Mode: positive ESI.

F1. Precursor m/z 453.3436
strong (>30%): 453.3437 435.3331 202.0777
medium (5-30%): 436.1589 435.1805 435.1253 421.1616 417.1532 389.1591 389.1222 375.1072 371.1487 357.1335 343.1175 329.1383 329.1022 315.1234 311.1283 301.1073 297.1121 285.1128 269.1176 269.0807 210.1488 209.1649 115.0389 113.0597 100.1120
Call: Composition C24H45N4O4+; not identified further. A better scan would help confirm this. tR 4.2 min.

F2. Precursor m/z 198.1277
strong (>30%): 138.0913 91.0542 [C7H7+]
medium (5-30%): 198.1276 [C14H16N+ (precursor)] 181.1012 [C14H13+] 166.0862 139.0753 124.0756
weak (<5%): 180.1383 180.1098 167.0702 166.0499 138.0550 110.0600 106.0651 95.0855
Call: Tentative composition C14H16N+. This spectrum alone may not be enough to confirm it. (p = 0.73). tR 4.2 min.

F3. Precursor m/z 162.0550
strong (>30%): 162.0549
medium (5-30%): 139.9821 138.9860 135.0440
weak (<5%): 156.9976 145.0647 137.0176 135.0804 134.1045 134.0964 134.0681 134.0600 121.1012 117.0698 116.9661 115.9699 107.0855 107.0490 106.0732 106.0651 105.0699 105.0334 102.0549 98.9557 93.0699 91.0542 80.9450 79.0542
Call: Tentative composition C9H8NO2+. tR 4.2 min.

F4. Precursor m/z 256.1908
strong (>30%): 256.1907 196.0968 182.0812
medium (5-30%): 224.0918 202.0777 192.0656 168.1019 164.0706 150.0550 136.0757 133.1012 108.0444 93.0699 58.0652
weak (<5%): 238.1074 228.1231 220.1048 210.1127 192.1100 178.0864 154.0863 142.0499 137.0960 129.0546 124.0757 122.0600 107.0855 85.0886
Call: Composition C14H26NO3+; not identified further. A better scan would help confirm this. tR 4.3 min.

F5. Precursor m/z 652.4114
strong (>30%): 133.0859 [C6H13O3+] 89.0597 [C4H9O2+]
medium (5-30%): 635.3853 [C28H59O15+] 202.0777 177.1121 [C8H17O4+] 87.0440 [C4H7O2+] 86.0964 70.0651
weak (<5%): 652.4119 [C28H62NO15+ (precursor)] 221.1384 203.0811 175.0966 136.0757 131.0702 [C6H11O3+] 130.0863 126.0550 116.0704 115.0753 113.0597 111.0440 [C6H7O2+] 109.0648 102.0549 99.0440 97.0284 95.0491 84.0444 83.0492 72.0808
Call: Likely HO-PEG14-OH, OCCOCCOCCOCCOCCOCCOCCOCCOCCOCCOCCOCCOCCOCCO (C28H58O15, [M+NH4]+). Likely class: Organooxygen compounds. (p = 0.81). tR 4.3 min.
Candidates for C28H58O15 [M+NH4]+, with the chance of each: HO-PEG14-OH, OCCOCCOCCOCCOCCOCCOCCOCCOCCOCCOCCOCCOCCOCCO (0.81); other (0.19)

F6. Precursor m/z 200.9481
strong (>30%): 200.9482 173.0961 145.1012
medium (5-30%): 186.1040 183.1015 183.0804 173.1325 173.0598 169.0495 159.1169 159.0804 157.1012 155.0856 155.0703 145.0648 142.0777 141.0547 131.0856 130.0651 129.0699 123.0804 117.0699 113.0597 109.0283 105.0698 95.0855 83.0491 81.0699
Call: No confident formula. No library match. tR 4.3 min.

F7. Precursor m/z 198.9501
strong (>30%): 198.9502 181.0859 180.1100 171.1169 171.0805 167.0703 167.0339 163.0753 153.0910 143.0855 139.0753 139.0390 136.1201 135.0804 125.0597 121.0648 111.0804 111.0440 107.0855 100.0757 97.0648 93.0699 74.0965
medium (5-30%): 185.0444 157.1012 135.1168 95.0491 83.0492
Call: Composition C6H4BrN2O+; not identified further. Another ion of the same compound would help confirm this. Some main peaks are unassigned, so the spectrum may be mixed. tR 4.3 min.

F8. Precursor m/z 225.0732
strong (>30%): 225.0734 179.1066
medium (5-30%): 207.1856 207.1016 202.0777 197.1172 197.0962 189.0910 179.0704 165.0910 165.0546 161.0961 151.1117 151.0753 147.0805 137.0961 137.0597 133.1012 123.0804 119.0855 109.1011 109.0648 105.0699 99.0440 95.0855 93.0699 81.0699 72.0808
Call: Tentative composition C9H14NaO5+. tR 4.3 min.

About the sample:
Source given for the study: environmental samples
Method: laboratory 19
Extract: PPL solid-phase extraction
Material: algae extract 15% in marine DOM
Dataset: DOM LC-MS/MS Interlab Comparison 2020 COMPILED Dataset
